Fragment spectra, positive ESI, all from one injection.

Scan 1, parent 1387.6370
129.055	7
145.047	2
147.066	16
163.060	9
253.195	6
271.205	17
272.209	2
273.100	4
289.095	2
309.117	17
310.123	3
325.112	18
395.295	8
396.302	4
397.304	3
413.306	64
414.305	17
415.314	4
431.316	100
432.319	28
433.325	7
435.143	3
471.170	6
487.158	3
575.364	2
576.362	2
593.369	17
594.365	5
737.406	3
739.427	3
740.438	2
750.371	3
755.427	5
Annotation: Small ions: 147.066 C7H7N4+, 129.055 C6H9O3+. Retention 5.0 min.

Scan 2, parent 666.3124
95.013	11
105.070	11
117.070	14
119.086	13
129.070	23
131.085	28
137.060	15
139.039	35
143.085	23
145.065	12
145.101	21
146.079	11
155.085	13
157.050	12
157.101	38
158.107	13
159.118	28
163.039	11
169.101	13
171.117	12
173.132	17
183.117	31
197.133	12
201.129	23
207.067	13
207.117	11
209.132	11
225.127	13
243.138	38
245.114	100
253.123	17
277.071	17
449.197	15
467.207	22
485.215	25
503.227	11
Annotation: Composition C33H48NO13+; not identified further. (p = 1.00). Retention 5.0 min.
Assigned peaks: 95.013 C5H3O2+; 105.070 C8H9+; 117.070 C9H9+; 119.086 C9H11+; 129.070 C10H9+; 137.060 C8H9O2+; 139.039 C7H7O3+; 145.065 C10H9O+; 145.101 C11H13+; 155.085 C12H11+; 157.050 C7H9O4+; 157.101 C12H13+; 159.118 C12H15+; 163.039 C9H7O3+; 169.101 C13H13+; 171.117 C13H15+; 173.132 C13H17+; 183.117 C14H15+; 197.133 C15H17+; 201.129 C14H17O+; 207.117 C16H15+; 209.132 C16H17+; 225.127 C16H17O+; 243.138 C16H19O2+; 253.123 C17H17O2+; 277.071 C14H13O6+

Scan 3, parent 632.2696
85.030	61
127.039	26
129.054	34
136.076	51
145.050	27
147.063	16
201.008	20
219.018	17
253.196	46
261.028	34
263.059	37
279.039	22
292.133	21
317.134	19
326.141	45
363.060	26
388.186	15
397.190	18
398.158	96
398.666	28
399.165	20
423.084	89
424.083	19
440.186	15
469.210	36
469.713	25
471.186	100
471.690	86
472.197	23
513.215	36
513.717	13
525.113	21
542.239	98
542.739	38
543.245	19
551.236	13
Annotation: Small ions: 145.050 C6H9O4+, 136.076 C8H10NO+, 127.039 C6H7O3+. Retention 5.0 min.

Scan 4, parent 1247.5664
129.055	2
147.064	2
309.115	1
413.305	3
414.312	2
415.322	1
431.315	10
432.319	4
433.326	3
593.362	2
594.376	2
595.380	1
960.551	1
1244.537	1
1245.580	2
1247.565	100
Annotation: Ion C57H92NaO28+, likely [M+Na]+ of C57H92O28; structure open. This scan alone may not settle the call. (p = 0.73). Retention 5.0 min.
Possible structures for C57H92O28 [M+Na]+ (probability): CC1OC(OC2C(CO)OC(OC3CCC4(C)C(=CCC5C4CCC4(C)C5CC5OC6(CCC(C)(COC7OC(CO)C(O)C(O)C7O)O6)C(C)C54)C3)C(OC3OC(CO)C(O)C(OC4OC(CO)C(O)C(O)C4O)C3O)C2O)C(O)C(O)C1O: 14%; Platycodin D, CC1OC(OC2C(OC(=O)C34CCC(C)(C)CC3C3=CCC5C6(C)CC(O)C(OC7OC(CO)C(O)C(O)C7O)C(CO)(CO)C6CCC5(C)C3(C)CC4O)OCC(O)C2O)C(O)C(O)C1OC1OCC(O)C(OC2OCC(O)(CO)C2O)C1O: 4%; Avenacoside B, CC1OC(OC2C(OC3CCC4(C)C(=CCC5C4CCC4(C)C5CC5OC6(CCC(C)(COC7OC(CO)C(O)C(O)C7O)O6)C(C)C54)C3)OC(CO)C(OC3OC(CO)C(O)C(OC4OC(CO)C(O)C(O)C4O)C3O)C2O)C(O)C(O)C1O: 3%; other: 79%
Assigned peaks: 129.055 C6H9O3+; 414.312 C25H43NaO3+•; 415.322 C27H43O3+; 431.315 C27H43O4+; 1247.565 precursor

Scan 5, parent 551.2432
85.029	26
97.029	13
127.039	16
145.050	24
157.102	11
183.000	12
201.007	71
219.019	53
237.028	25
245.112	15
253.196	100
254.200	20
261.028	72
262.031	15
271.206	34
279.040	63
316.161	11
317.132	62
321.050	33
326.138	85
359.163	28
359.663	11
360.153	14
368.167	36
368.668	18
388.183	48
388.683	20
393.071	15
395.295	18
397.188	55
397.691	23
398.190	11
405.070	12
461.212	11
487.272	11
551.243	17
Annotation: Small ions: 145.050 C6H9O4+, 127.039 C6H7O3+, 97.029 C5H5O2+. Retention 5.1 min.

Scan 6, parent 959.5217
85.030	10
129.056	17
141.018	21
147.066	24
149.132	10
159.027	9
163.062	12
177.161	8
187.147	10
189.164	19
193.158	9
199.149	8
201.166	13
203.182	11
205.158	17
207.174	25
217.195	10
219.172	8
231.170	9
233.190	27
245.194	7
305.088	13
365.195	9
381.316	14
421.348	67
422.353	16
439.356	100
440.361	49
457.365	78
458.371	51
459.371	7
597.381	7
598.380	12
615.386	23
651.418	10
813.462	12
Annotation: Composition C48H79O19+; not identified further. Retention 5.1 min.

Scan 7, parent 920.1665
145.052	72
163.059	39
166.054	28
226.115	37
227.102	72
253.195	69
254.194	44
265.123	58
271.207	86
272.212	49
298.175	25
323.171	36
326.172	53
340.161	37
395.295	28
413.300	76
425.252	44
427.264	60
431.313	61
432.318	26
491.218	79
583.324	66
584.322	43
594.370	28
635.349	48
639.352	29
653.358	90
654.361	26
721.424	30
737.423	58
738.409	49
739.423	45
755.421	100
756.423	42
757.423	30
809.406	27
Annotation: No annotation. Retention 5.1 min.

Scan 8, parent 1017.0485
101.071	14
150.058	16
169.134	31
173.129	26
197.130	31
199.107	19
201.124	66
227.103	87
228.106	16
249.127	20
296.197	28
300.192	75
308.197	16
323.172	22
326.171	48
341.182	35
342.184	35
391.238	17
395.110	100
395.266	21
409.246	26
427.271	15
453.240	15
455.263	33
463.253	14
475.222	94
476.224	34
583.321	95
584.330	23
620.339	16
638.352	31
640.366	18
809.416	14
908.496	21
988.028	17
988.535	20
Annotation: Small ions: 173.129 C8H17N2O2+, 101.071 C4H9N2O+. Retention 5.4 min.

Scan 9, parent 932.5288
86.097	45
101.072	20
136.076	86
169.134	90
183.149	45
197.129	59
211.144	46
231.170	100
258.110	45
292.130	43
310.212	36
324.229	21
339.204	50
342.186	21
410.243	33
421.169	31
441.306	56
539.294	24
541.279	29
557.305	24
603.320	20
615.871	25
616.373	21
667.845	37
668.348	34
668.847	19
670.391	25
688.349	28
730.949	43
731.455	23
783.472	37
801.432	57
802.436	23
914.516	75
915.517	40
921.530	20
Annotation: Small ions: 169.134 C9H17N2O+, 136.076 C8H10NO+. Retention 5.6 min.

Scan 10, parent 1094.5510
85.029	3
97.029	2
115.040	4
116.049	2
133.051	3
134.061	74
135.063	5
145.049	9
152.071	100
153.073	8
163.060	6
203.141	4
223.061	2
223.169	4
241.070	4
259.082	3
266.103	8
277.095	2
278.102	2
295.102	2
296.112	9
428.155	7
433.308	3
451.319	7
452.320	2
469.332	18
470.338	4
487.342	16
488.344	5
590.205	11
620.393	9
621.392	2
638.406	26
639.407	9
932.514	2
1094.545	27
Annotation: Tentatively avenacin A-1, CNc1ccccc1C(=O)OC1CC2(C)C(O)CC3(C)C4(C)CCC5C(C)(CO)C(OC6OCC(OC7OC(CO)C(O)C(O)C7O)C(O)C6OC6OC(CO)C(O)C(O)C6O)CCC5(C)C4CC4OC43C2CC1(C)C=O or a related isomer (C55H83NO21, [M+H]+). Class: Prenol lipids. (p = 0.56). Retention 5.9 min.
Possible structures for C55H83NO21 [M+H]+ (probability): avenacin A-1, CNc1ccccc1C(=O)OC1CC2(C)C(O)CC3(C)C4(C)CCC5C(C)(CO)C(OC6OCC(OC7OC(CO)C(O)C(O)C7O)C(O)C6OC6OC(CO)C(O)C(O)C6O)CCC5(C)C4CC4OC43C2CC1(C)C=O: 56%; CNc1ccccc1C(=O)OC1CC2(C)CCC3(C)C4(C)CCC5C(C)(CO)C(OC6OCC(OC7OC(CO)C(O)C(O)C7O)C(O)C6OC6OC(CO)C(O)C(O)C6O)CCC5(C)C4CC4OC43C2(O)CC1(C)C=O: 11%; CNc1ccc(C(=O)OC2CC3(C)CCC4(C)C5(C)CCC6C(C)(CO)C(OC7OCC(OC8OC(CO)C(O)C(O)C8O)C(O)C7OC7OC(CO)C(O)C(O)C7O)CCC6(C)C5CC5OC54C3(O)CC2(C)C=O)cc1: 10%; other: 23%
Assigned peaks: 134.061 C8H8NO+; 145.049 C6H9O4+; 152.071 C8H10NO2+; 163.060 C6H11O5+; 266.103 C13H16NO5+; 428.155 C19H26NO10+; 469.332 C30H45O4+; 487.342 C30H47O5+; 638.406 C38H56NO7+; 1094.545 precursor

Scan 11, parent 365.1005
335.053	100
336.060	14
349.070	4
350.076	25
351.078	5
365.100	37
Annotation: Tentatively 6-Demethoxytangeretin, COc1ccc(-c2cc(=O)c3c(OC)cc(OC)c(OC)c3o2)cc1 or a related isomer (C19H18O6, [M+Na]+). Class: Flavonoids. (p = 0.62). Retention 5.9 min.
Possible structures for C19H18O6 [M+Na]+ (probability): Scutellarein tetramethyl ether, COc1ccc(-c2cc(=O)c3c(OC)c(OC)c(OC)cc3o2)cc1: 30%; 6-Demethoxytangeretin, COc1ccc(-c2cc(=O)c3c(OC)cc(OC)c(OC)c3o2)cc1: 7%; other: 63%
Assigned peaks: 335.053 C17H12NaO6+ loss of C2H6; 350.076 C18H15NaO6+•; 365.100 precursor

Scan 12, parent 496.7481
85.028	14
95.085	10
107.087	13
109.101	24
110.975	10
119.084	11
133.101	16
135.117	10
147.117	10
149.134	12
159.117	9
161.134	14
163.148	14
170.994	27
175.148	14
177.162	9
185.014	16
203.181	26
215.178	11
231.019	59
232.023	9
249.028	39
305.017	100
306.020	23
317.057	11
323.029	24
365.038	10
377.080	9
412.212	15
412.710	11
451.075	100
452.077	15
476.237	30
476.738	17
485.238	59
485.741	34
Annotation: Small ions: 163.148 C12H19+, 159.117 C12H15+, 147.117 C11H15+, 133.101 C10H13+, 109.101 C8H13+, 95.085 C7H11+. Retention 6.0 min.

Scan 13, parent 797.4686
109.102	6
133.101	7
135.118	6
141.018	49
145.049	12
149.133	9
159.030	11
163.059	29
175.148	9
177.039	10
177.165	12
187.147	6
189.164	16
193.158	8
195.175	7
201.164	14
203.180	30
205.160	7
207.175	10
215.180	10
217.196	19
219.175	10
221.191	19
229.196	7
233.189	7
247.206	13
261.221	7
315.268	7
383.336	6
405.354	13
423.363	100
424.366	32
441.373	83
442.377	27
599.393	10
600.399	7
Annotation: Tentatively Soyasaponin III, CC1(C)CC(O)C2(C)CCC3(C)C(=CCC4C5(C)CCC(OC6OC(C(=O)O)C(O)C(O)C6OC6OC(CO)C(O)C(O)C6O)C(C)(CO)C5CCC43C)C2C1 or a related isomer (C42H68O14, [M+H]+). Class: Prenol lipids. (p = 0.69). Retention 6.0 min.
Possible structures for C42H68O14 [M+H]+ (probability): Soyasaponin III, CC1(C)CC(O)C2(C)CCC3(C)C(=CCC4C5(C)CCC(OC6OC(C(=O)O)C(O)C(O)C6OC6OC(CO)C(O)C(O)C6O)C(C)(CO)C5CCC43C)C2C1: 69%; CC1(C)CC2C3=CCC4C5(C)CCC(OC6OC(C(=O)O)C(O)C(O)C6OC6OC(CO)C(O)C(O)C6O)C(C)(CO)C5CCC4(C)C3(C)CCC2(C)CC1O: 7%; other: 24%
Assigned peaks: 109.102 C8H13+; 133.101 C10H13+; 141.018 C6H5O4+; 145.049 C6H9O4+; 149.133 C11H17+; 159.030 C6H7O5+; 163.059 C6H11O5+; 175.148 C13H19+; 177.165 C13H21+; 189.164 C14H21+; 195.175 C13H23O+; 201.164 C15H21+; 203.180 C15H23+; 205.160 C14H21O+; 207.175 C14H23O+; 215.180 C16H23+; 217.196 C16H25+; 219.175 C15H23O+; 221.191 C15H25O+; 229.196 C17H25+; 247.206 C17H27O+; 261.221 C18H29O+; 315.268 C22H35O+; 423.363 C30H47O+; 441.373 C30H49O2+; 599.393 C36H55O7+

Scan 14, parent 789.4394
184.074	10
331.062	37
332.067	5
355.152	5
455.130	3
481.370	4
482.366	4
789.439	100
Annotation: Ion formula probably C41H66NaO13+. Retention 6.1 min.

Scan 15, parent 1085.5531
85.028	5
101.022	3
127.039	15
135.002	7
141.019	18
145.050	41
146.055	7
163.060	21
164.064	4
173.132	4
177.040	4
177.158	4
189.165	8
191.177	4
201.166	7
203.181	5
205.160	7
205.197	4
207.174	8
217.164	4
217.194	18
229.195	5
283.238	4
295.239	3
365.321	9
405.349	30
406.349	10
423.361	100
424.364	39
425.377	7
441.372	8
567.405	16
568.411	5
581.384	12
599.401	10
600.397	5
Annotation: Composition C54H85O22+; not identified further. Retention 6.1 min.

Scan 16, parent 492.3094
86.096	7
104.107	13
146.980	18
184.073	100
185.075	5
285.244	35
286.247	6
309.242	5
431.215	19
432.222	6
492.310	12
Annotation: Ion C24H47NO7P+, likely [M+H]+ of C24H46NO7P; structure open. Class: Glycerophospholipids. (p = 0.75). Retention 6.4 min.
Assigned peaks: 86.096 C5H12N+; 104.107 C5H14NO+; 184.073 C5H15NO4P+; 285.244 C17H33O3+; 309.242 C19H33O3+; 492.310 precursor

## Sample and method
Source given for the study: food metagenome
MS platform: maXis
Study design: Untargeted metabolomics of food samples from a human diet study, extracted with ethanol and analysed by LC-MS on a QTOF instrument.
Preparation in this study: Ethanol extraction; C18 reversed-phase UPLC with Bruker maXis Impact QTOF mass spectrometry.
Method: C18 RP-UPLC, Bruker maXis Impact QTOF
Extract: ethanol
Material: food
Project: ONR - Human Diet - QTOF
Tags: food
